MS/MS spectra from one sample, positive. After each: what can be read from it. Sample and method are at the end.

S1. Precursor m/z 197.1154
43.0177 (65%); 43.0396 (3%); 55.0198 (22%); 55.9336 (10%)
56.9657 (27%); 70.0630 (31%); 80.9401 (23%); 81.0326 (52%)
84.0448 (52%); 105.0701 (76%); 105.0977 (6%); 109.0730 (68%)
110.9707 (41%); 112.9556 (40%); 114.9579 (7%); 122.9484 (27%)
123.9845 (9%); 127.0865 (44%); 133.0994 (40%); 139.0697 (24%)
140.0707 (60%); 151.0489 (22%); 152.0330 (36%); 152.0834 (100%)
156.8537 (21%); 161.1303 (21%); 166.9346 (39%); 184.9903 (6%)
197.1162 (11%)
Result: Mass differences fit CH2O2 + H2O to 133.0994. By mass alone: 140.0707 C7H10NO2+, 127.0865 C6H11N2O+, 43.0177 C2H3O+.

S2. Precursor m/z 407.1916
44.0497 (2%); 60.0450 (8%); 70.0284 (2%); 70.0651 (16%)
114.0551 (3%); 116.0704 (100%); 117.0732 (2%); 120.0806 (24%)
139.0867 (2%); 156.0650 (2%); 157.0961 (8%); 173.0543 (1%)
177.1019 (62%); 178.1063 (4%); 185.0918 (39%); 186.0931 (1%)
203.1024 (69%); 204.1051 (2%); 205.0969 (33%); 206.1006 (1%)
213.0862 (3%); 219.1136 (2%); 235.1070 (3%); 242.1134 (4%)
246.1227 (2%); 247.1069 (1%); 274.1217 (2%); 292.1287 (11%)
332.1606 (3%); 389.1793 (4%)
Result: By mass alone: 120.0806 C8H10N+, 116.0704 C5H10NO2+, 70.0651 C4H8N+, 60.0450 C2H6NO+. Formula candidates: C19H27N4O6+ (91% of fragment height).

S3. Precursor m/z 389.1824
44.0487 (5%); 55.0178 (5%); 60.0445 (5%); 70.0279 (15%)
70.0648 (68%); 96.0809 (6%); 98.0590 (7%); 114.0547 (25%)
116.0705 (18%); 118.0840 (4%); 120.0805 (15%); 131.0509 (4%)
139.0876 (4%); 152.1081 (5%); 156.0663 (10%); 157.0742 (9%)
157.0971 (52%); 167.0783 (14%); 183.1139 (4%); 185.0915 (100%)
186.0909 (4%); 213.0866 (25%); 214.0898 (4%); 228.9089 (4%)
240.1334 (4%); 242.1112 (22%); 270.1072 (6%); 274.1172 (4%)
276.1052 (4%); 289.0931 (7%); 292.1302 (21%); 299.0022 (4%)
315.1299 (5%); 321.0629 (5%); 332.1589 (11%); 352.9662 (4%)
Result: Best ion formula, uncertain: C19H25N4O5+. Estimated probability 0.59.
Peak assignments: 332.1589 C17H22N3O4+ (C2H3NO lost) | 289.0931 C13H13N4O4+ (C6H12O lost) | 274.1172 C14H16N3O3+ (C5H9NO2 lost) | 270.1072 C11H16N3O5+ (C8H9N lost) | 213.0866 C9H13N2O4+ (C10H12N2O lost) | 186.0909 C12H12NO+ | 185.0915 C8H13N2O3+ | 157.0971 C7H13N2O2+ | 156.0663 C7H10NO3+ | 120.0805 C8H10N+ | 116.0705 C5H10NO2+ | 114.0547 C5H8NO2+ | 98.0590 C5H8NO+ | 96.0809 C6H10N+ | 70.0648 C4H8N+ | 70.0279 C3H4NO+ | 60.0445 C2H6NO+ | 55.0178 C3H3O+ | 44.0487 C2H6N+
Structure candidates, most likely first: NCC(=O)NC(Cc1ccccc1)C(=O)NC(CO)C(=O)N1CCCC1C(=O)O as [M+H-H2O]+: 0.07 | O=C1NCC(=O)N2CCCC2C(=O)NC(CO)C(=O)NC1Cc1ccccc1 as [M+H]+ (in silico): 0.05 | NC(Cc1ccccc1)C(=O)NCC(=O)NC(CO)C(=O)N1CCCC1C(=O)O as [M+H-H2O]+ (in silico): 0.03 | none of these: 0.85

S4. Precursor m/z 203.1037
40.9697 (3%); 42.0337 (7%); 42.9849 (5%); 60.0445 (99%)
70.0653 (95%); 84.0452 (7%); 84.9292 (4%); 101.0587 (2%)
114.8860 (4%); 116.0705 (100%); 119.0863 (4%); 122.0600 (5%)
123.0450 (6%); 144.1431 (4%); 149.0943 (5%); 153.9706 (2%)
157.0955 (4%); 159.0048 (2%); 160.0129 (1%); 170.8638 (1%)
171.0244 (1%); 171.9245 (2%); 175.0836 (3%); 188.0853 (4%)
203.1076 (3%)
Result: [M+H]+ of C8H14N2O4; probably Ser-Pro, NC(CO)C(=O)N1CCCC1C(=O)O or a near isomer. Class: Carboxylic acids and derivatives. Estimated probability 0.70.
Peak assignments: 122.0600 C7H8NO+ (CH7NO3 lost) | 116.0705 C5H10NO2+ (C3H5NO2 lost) | 84.0452 C4H6NO+ (C4H9NO3 lost) | 70.0653 C4H8N+ (C4H7NO4 lost) | 60.0445 C2H6NO+ (C6H9NO3 lost) | 42.0337 C2H4N+ (C6H11NO4 lost)
Structure candidates for C8H14N2O4 [M+H]+, most likely first: Ser-Pro, NC(CO)C(=O)N1CCCC1C(=O)O: 0.70 | none of these: 0.30

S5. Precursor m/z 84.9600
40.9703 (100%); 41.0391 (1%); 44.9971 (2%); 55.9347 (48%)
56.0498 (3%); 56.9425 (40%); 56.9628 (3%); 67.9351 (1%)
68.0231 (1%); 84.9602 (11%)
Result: Reads as inorganic or metal-containing ion. Estimated probability 0.80.

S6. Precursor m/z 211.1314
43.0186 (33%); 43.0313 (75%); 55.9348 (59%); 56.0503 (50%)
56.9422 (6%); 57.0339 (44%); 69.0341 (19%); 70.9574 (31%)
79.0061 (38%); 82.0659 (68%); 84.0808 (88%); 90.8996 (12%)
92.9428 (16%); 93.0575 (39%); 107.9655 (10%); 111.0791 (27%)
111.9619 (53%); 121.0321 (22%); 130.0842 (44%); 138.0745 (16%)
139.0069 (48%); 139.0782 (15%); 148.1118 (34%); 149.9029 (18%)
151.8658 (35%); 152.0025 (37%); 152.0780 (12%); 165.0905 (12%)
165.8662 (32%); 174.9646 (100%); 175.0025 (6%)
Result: By mass alone: 148.1118 C10H14N+, 57.0339 C3H5O+.

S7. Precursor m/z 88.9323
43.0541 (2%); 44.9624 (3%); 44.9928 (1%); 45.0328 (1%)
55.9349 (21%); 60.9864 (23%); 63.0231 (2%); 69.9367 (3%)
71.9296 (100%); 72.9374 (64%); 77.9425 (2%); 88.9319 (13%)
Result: Reads as inorganic or metal-containing ion. Estimated probability 0.80.

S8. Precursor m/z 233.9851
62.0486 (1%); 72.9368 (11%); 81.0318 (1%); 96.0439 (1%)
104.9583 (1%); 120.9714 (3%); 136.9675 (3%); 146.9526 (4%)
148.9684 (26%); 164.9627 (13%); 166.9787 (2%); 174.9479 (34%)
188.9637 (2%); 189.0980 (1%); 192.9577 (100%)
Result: Reads as inorganic or metal-containing ion. Estimated probability 0.80.

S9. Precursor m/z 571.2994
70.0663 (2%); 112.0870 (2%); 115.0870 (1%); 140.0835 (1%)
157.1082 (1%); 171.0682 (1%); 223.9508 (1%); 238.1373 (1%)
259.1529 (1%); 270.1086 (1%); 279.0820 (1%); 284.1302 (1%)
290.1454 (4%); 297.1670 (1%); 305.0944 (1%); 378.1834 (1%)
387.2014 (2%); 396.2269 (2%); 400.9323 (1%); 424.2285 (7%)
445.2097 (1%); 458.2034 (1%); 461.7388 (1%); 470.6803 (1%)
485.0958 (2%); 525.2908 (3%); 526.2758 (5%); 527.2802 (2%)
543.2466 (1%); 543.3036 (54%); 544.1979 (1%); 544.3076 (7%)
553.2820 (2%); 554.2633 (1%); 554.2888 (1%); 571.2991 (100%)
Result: Best ion formula, uncertain: C27H39N8O6+. Class: Carboxylic acids and derivatives. Estimated probability 0.76.
Peak assignments: 571.2991 precursor | 543.3036 C26H39N8O5+ (CO lost) | 526.2758 C26H36N7O5+ (CH3NO lost) | 525.2908 C26H37N8O4+ (CH2O2 lost) | 424.2285 C18H30N7O5+ (C9H9NO lost) | 290.1454 C10H20N5O5+
Structure candidates for C27H38N8O6 [M+H]+, most likely first: N=C(N)NCCCC1NC(=O)C2CCCN2C(=O)CNC(=O)C2CC(O)CN2C(=O)C(Cc2ccccc2)NC1=O (in silico): 0.05 | N=C(N)NCCCC1NC(=O)C2CCCN2C(=O)C(Cc2ccc(O)cc2)NC(=O)CNC(=O)C2CCCN2C1=O (in silico): 0.05 | none of these: 0.90

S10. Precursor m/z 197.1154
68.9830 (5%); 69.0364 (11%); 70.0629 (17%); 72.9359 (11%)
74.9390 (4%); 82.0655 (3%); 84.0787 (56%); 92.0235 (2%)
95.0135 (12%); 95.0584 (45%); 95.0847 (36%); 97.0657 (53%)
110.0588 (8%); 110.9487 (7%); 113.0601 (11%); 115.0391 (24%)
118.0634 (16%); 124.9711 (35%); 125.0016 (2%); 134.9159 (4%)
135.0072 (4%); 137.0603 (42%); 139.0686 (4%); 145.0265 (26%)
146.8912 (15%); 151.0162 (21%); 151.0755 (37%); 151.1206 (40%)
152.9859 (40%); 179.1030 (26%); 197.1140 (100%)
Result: Best ion formula, uncertain: C9H18NaO3+. This spectrum alone may not be enough to confirm it.

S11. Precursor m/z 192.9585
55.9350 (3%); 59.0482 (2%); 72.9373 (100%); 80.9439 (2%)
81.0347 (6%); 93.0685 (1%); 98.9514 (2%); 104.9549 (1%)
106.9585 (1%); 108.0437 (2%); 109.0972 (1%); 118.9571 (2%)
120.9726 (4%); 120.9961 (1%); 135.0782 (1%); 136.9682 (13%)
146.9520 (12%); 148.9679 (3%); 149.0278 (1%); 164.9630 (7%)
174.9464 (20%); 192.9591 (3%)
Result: Reads as inorganic or metal-containing ion. Estimated probability 0.80.

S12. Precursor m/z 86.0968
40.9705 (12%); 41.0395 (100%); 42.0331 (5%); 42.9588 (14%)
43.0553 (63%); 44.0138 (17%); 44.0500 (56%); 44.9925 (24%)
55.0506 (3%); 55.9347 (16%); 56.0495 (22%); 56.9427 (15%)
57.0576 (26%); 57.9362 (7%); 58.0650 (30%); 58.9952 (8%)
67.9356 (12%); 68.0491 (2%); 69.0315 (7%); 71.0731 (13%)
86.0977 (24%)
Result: Mass differences fit C2H4 to 58.0650, C3H6 to 44.0500, C2H7N to 41.0395. By mass alone: 58.0650 C3H8N+, 56.0495 C3H6N+, 44.0500 C2H6N+, 42.0331 C2H4N+.

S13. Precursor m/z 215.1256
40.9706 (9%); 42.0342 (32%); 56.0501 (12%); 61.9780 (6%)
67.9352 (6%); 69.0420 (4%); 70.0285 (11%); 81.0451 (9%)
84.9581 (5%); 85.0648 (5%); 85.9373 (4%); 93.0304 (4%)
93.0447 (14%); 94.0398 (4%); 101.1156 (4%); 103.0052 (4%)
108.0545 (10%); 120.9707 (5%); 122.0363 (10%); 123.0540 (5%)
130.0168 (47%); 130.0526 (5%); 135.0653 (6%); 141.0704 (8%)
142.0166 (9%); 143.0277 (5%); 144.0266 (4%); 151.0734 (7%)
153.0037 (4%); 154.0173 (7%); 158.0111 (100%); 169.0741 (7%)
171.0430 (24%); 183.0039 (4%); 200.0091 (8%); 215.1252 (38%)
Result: By mass alone: 93.0447 C5H5N2+, 81.0451 C4H5N2+, 56.0501 C3H6N+, 42.0342 C2H4N+.

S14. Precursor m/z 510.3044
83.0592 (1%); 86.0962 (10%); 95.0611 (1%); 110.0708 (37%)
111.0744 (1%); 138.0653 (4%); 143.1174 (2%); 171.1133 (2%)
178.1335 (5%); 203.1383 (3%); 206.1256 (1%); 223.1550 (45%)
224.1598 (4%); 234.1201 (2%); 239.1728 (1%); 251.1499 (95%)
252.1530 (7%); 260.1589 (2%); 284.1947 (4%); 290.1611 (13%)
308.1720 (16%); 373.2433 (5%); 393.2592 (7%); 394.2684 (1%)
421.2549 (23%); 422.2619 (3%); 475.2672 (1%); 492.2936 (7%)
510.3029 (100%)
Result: [M+H]+ of C23H39N7O6; a weak lead is CC(C)CC(NC(=O)CNC(=O)C(CC(C)C)NC(=O)C(N)Cc1cnc[nH]1)C(=O)NC(C)C(=O)O or something close to it. Class: Polypeptides. Estimated probability 0.52.
Peak assignments: 510.3029 precursor | 492.2936 C23H38N7O5+ (H2O lost) | 421.2549 C20H33N6O4+ (C3H7NO2 lost) | 393.2592 C19H33N6O3+ (C4H7NO3 lost) | 373.2433 C17H33N4O5+ (C6H7N3O lost) | 308.1720 C14H22N5O3+ | 290.1611 C14H20N5O2+ | 251.1499 C12H19N4O2+ | 223.1550 C11H19N4O+ | 178.1335 C10H16N3+ | 138.0653 C6H8N3O+ | 110.0708 C5H8N3+ | 86.0962 C5H12N+
Structure candidates for C23H39N7O6 [M+H]+, most likely first: CC(C)CC(NC(=O)CNC(=O)C(CC(C)C)NC(=O)C(N)Cc1cnc[nH]1)C(=O)NC(C)C(=O)O: 0.32 | CCC(C)C(NC(=O)C(N)Cc1cnc[nH]1)C(=O)NCC(=O)NC(CC(C)C)C(=O)NC(C)C(=O)O (in silico): 0.03 | none of these: 0.65

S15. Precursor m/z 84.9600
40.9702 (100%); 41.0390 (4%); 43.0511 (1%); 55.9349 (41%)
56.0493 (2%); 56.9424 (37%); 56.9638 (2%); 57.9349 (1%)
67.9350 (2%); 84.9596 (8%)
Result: Reads as inorganic or metal-containing ion. Estimated probability 0.80.

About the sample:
Organism or sample type: Homo sapiens
MS platform: 6545 Q-TOF LC/MS
Dose: 40 uL injection
Project: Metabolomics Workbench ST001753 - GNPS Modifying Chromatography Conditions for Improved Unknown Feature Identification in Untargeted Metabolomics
Tags: GNPS
Accession: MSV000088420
